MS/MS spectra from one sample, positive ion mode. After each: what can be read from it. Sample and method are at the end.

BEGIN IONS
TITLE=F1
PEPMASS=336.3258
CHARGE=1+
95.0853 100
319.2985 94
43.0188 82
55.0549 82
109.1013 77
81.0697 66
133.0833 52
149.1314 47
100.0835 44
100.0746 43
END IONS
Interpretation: A weak lead: FA 22:2 amide, C22H41NO, [M+H]+. Retention 0.1 min.

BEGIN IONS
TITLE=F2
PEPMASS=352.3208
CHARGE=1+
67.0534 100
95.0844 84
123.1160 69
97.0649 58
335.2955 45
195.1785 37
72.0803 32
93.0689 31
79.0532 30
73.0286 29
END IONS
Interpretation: The ion is C22H42NO2+. Retention 0.1 min.

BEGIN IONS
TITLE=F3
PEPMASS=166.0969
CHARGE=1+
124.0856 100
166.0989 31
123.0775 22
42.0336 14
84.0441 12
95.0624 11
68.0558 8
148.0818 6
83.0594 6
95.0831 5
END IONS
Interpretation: Losses from the precursor: C2H2O to 124.0856. Small ions: 84.0441 C4H6NO+, 42.0336 C2H4N+. No confident formula. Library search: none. Retention 0.2 min.

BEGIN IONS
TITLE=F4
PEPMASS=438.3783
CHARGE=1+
239.1484 100 C10H23O6+
89.0593 97
133.0856 96
59.0614 22
45.0340 22 C2H5O+
45.0434 20
235.2437 16
116.0545 16
99.0471 14
99.1190 14
END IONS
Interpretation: Likely formula C23H48O6 ([M+NH4]+, ion C23H52NO6+). Confidence 0.75. Retention 0.3 min.
Ranked candidates for C23H48O6 [M+NH4]+: 2-[2-[2-[2-(2-tridecoxyethoxy)ethoxy]ethoxy]ethoxy]ethanol, CCCCCCCCCCCCCOCCOCCOCCOCCOCCO (38%) | not listed (62%)

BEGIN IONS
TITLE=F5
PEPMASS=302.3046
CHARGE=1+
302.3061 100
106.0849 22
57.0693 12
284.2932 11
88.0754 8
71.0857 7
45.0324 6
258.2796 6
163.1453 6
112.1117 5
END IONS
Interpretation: The ion is C18H40NO2+. Retention 0.3 min.

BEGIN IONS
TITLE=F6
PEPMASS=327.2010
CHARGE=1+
89.0594 100 C4H9O2+ (piece *CCOCCO)
45.0335 37 C2H5O+
45.0459 23
133.0866 21 C6H13O3+ (piece *CCOCCOCCO)
71.0797 15
87.0443 13 C4H7O2+
173.1042 10
85.0272 9
133.0552 8
134.0885 7
END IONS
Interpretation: [M+H]+ of C14H30O8, probably heptaethylene glycol, OCCOCCOCCOCCOCCOCCOCCO. Confidence 0.89. Retention 0.3 min.
Ranked candidates for C14H30O8 [M+H]+: heptaethylene glycol, OCCOCCOCCOCCOCCOCCOCCO (89%) | not listed (11%)

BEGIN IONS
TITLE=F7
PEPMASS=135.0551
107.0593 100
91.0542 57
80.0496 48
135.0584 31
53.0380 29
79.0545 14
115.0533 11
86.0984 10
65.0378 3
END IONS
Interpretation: Likely formula C7H6N2O ([M+H]+, ion C7H7N2O+). Retention 0.3 min.

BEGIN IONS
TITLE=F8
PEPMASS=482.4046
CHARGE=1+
89.0604 100
133.0862 96
283.1735 82
45.0336 62 C2H5O+
177.1142 34
240.2330 30 C15H30NO+
45.0434 30
85.1013 29 C6H13+
55.0542 29 C4H7+
137.1302 28
END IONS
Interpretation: Ion formula probably C25H56NO7+. This spectrum alone may not be enough to confirm it. Confidence 0.73. Retention 0.4 min.

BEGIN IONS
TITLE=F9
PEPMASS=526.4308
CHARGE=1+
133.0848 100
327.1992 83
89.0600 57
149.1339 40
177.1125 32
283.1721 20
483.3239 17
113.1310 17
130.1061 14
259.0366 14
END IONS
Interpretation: Ion formula probably C27H60NO8+. Retention 0.4 min.

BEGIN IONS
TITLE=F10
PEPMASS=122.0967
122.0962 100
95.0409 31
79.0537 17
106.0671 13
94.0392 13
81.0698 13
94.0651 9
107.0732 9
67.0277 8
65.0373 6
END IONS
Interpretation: The ion is C8H12N+. Retention 0.5 min.

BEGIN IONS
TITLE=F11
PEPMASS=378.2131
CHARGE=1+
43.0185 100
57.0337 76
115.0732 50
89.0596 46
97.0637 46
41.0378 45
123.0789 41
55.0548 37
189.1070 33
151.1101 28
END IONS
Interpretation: Small ions: 89.0596 C4H9O2+, 57.0337 C3H5O+, 55.0548 C4H7+. Often a marker: 89.0596 (polyethylene glycol unit); isomers are possible. No confident formula. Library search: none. Retention 0.6 min.

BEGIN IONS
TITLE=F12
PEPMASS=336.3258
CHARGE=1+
123.1173 100 C9H15+
69.0700 78 C5H9+
57.0698 78 C4H9+
83.0855 77 C6H11+
109.1011 76 C8H13+
97.1008 66 C7H13+
95.0862 65 C7H11+
161.1320 65 C12H17+
71.0849 58 C5H11+
115.0741 57
END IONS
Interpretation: Likely formula C22H41NO ([M+H]+, ion C22H42NO+). Confidence 0.84. Retention 0.7 min.

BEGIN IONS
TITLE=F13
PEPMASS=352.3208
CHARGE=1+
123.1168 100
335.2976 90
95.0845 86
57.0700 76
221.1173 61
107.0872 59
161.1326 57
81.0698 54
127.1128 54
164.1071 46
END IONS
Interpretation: The ion is C22H42NO2+. Retention 0.7 min.

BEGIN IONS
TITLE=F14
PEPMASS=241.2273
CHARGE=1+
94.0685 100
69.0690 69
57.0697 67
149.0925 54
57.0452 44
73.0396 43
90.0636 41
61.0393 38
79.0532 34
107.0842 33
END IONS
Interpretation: Ion formula probably C14H29N2O+. Much of the strong signal is not assigned to this ion. Retention 0.7 min.

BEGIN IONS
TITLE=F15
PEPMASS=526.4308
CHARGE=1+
327.2021 100 C14H31O8+
89.0601 97
133.0850 76
283.1734 29
203.1074 23 C13H15O2+
328.2008 22
45.0446 22
45.0319 19
220.1720 19
240.1453 18
END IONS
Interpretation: Ion formula probably C27H60NO8+. This spectrum alone may not be enough to confirm it. Confidence 0.70. Retention 0.8 min.
Ranked candidates for C27H56O8 [M+NH4]+: CCCCCCCCCCCCCOCCOCCOCCOCCOCCOCCOCCO (7%) | CCCCCCCCCCCC(C)OCCOCCOCCOCCOCCOCCOCCO (in silico) (6%) | CC(C)CCCCCCCCCCOCCOCCOCCOCCOCCOCCOCCO (3%) | not listed (84%)

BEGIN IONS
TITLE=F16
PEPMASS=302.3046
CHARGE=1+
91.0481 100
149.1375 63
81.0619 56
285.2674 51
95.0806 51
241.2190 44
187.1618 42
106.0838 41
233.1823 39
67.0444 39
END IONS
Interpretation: Ion formula probably C18H40NO2+. This spectrum alone may not be enough to confirm it. Much of the strong signal is not assigned to this ion. Retention 0.9 min.

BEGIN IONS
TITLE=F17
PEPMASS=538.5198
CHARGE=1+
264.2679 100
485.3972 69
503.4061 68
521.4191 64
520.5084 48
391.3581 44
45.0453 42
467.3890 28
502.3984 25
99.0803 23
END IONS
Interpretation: Ion formula probably C34H68NO3+. Much of the strong signal is not assigned to this ion. Retention 1.0 min.

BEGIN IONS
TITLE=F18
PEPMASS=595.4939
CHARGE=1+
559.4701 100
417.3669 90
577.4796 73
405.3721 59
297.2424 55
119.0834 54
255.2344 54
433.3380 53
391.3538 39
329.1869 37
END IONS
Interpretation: Ion formula probably C36H67O6+. Retention 1.0 min.

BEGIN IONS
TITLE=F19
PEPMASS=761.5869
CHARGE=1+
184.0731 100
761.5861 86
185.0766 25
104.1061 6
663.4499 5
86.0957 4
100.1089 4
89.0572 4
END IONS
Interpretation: Probably PC 34:1, C42H82NO8P, as [M+H]+. What was isolated is the M+1 isotope of that ion. Confidence 0.80. Retention 1.2 min.

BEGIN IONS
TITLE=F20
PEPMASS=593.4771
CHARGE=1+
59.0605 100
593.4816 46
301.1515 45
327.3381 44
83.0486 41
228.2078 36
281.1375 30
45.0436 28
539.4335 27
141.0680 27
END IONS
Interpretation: Small ions: 59.0605 C2H7N2+. No confident formula. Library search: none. Retention 1.3 min.

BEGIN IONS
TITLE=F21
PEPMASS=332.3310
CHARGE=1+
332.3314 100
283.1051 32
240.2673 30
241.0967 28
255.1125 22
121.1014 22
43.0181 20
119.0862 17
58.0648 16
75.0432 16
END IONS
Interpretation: Ion formula probably C23H42N+. Retention 1.6 min.

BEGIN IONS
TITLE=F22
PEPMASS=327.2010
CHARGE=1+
45.0339 100 C2H5O+
89.0596 93 C4H9O2+
133.0854 27 C6H13O3+
87.0439 4
177.1131 3
73.0650 3
END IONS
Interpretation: Likely heptaethylene glycol, OCCOCCOCCOCCOCCOCCOCCO or a close isomer (C14H30O8, [M+H]+). Confidence 0.84. Retention 1.6 min.
Ranked candidates for C14H30O8 [M+H]+: heptaethylene glycol, OCCOCCOCCOCCOCCOCCOCCO (46%) | not listed (54%)

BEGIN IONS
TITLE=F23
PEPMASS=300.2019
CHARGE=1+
45.0340 100 C2H5O+
89.0602 90 C4H9O2+
133.0851 53 C6H13O3+
241.0946 25
226.0732 12
238.1768 10
256.1421 7
255.1158 6
240.0887 6
229.0948 5
END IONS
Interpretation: Likely Hexaethylene glycol, OCCOCCOCCOCCOCCOCCO or a close isomer (C12H26O7, [M+NH4]+). Confidence 0.80. Retention 1.6 min.
Ranked candidates for C12H26O7 [M+NH4]+: Hexaethylene glycol, OCCOCCOCCOCCOCCOCCO (43%) | not listed (57%)

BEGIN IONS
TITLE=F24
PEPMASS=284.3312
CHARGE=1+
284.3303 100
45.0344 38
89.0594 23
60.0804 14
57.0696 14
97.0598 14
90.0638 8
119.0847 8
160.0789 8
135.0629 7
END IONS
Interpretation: Ion formula probably C19H42N+. Retention 1.6 min.

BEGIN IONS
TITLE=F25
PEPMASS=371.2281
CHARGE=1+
89.0596 100 C4H9O2+ (piece *CCOCCO)
45.0338 90 C2H5O+
133.0854 49 C6H13O3+ (piece *CCOCCOCCO)
177.1129 10 C8H17O4+ (piece *CCOCCOCCOCCO)
57.0693 4
87.0433 3
END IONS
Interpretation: [M+H]+ of C16H34O9, probably Octaethylene glycol, OCCOCCOCCOCCOCCOCCOCCOCCO. Class: Organooxygen compounds. Confidence 0.84. Retention 1.6 min.
Ranked candidates for C16H34O9 [M+H]+: Octaethylene glycol, OCCOCCOCCOCCOCCOCCOCCOCCO (84%) | not listed (16%)

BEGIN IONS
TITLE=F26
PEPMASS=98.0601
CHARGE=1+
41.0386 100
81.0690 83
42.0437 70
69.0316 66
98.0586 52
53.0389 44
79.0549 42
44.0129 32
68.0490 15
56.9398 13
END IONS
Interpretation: Ion formula probably C5H8NO+. Possibly formed in the source. Retention 1.7 min.

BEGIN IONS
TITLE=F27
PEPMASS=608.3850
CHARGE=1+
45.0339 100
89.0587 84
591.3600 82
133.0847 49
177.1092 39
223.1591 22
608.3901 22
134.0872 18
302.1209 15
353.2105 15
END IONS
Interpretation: C26H54O14, seen as [M+NH4]+; assigned to HO-PEG13-OH, OCCOCCOCCOCCOCCOCCOCCOCCOCCOCCOCCOCCOCCO. Retention 1.9 min.

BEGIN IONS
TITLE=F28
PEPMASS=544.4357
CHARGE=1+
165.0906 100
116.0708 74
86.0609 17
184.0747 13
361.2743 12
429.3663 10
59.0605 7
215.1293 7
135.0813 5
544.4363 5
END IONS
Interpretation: Small ions: 116.0708 C5H10NO2+, 59.0605 C2H7N2+. No confident formula. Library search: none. Retention 2.0 min.

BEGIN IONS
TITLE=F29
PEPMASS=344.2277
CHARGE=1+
89.0605 100 C4H9O2+ (piece *CCOCCO)
133.0864 60 C6H13O3+ (piece *CCOCCOCCO)
45.0333 46 C2H5O+
45.0453 45
239.1537 12
99.0790 10
327.2047 10
177.1101 9
91.0745 9 C4H11O2+ (piece *CCOCCO)
87.0450 8 C4H7O2+
END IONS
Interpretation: [M+NH4]+ of C14H30O8, probably heptaethylene glycol, OCCOCCOCCOCCOCCOCCOCCO. A better scan would help confirm this. Confidence 0.84. Retention 2.1 min.
Ranked candidates for C14H30O8 [M+NH4]+: heptaethylene glycol, OCCOCCOCCOCCOCCOCCOCCO (84%) | not listed (16%)

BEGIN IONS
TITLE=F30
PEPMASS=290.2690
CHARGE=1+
290.2700 100 C16H36NO3+ (precursor)
242.2487 58 C15H32NO+
88.0743 26
74.0602 13 C3H8NO+
56.0488 11 C3H6N+
83.0614 10
58.0658 9 C3H8N+
60.0445 7 C2H6NO+
216.9775 7
118.0862 7 C5H12NO2+
END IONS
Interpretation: Ion formula probably C16H36NO3+. A better scan would help confirm this. Confidence 0.87. Retention 2.2 min.
Ranked candidates: 16-hydroxypalmitic acid, O=C(O)CCCCCCCCCCCCCCCO as [M+NH4]+ (21%) | N,N-bis(2-hydroxyethyl)dodecan-1-amine oxide, CCCCCCCCCCCC[N+]([O-])(CCO)CCO as [M+H]+ (4%) | not listed (75%)

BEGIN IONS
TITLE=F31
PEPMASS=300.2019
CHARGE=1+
89.0597 100 C4H9O2+
45.0339 61 C2H5O+
133.0854 34 C6H13O3+
56.0501 11
59.0604 9
210.1867 9
109.0667 8
55.0542 7 C4H7+
272.1408 7
282.2816 6
END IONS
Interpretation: Likely Hexaethylene glycol, OCCOCCOCCOCCOCCOCCO or a close isomer (C12H26O7, [M+NH4]+). Confidence 0.81. Retention 2.2 min.
Ranked candidates for C12H26O7 [M+NH4]+: Hexaethylene glycol, OCCOCCOCCOCCOCCOCCO (44%) | not listed (56%)

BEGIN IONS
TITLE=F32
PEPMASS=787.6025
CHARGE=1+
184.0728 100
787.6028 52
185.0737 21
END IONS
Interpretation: The ion is C44H85NO8P+. What was isolated is the M+1 isotope of that ion. Confidence 0.98. Retention 2.4 min.

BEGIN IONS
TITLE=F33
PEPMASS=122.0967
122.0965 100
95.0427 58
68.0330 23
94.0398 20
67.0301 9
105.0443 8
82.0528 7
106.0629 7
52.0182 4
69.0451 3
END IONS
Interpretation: Ion formula probably C8H12N+. This spectrum alone may not be enough to confirm it. Retention 2.4 min.

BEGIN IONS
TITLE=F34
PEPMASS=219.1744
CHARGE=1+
57.0700 100 C4H9+
219.1744 85 C15H23O+ (precursor)
119.0820 16
203.1443 12
135.0803 11 C9H11O+
116.0685 10
146.1050 9
159.0792 8
121.0999 8
135.0667 8
END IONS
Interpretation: Ion formula probably C15H23O+. A better scan would help confirm this. Confidence 0.85. Retention 2.5 min.

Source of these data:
Organism: Homo sapiens
MS platform: 6545 Q-TOF LC/MS
Study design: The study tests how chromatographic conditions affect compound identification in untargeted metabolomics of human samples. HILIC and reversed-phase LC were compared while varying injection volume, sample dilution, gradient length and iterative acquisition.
Run details: dose: 2 uL injection
Data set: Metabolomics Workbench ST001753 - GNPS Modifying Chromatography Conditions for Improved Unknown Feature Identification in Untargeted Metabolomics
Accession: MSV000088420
